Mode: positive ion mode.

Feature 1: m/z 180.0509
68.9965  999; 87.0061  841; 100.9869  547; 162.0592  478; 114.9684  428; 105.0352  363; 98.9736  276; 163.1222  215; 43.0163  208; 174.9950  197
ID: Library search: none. Formula: undetermined. It comes off at 7.3 min.

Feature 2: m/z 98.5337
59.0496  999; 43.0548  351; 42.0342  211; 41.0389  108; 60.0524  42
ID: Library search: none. Formula: undetermined. It comes off at 16.8 min.

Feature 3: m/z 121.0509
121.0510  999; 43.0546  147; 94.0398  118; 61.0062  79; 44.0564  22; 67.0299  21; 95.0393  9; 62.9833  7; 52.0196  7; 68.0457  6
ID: Composition C5H5N4+; not identified further. It comes off at 2.5 min.

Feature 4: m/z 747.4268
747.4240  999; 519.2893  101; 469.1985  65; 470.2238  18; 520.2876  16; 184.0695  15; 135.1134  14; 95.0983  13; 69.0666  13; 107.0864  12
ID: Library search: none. Formula: undetermined. It comes off at 33.3 min.

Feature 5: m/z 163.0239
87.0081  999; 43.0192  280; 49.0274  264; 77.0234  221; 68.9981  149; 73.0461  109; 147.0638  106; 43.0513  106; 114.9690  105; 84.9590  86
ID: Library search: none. Candidate ion formulas, none certain: C5H7O6+, score 0.36. Mass differences fit C3H2O3 to 77.0234. Small ions: 87.0081 C3H3O3+, 77.0234 C2H5O3+. It comes off at 7.2 min.

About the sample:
Organism: Fraxinus excelsior
Instrument: 6520 Q-TOF LC/MS (Agilent)
Extract: 80% methanol
Genotype: tree genotype D
Material: leaf
Health: low susceptibility to ash dieback (tolerant)
Project: MetaboLights MTBLS372 - GNPS Metabolomic profiling of Fraxinus excelsior genotypes tolerant or susceptible to ash dieback disease reveals changes in iridoid glycosides
Keywords: Fraxinus excelsior
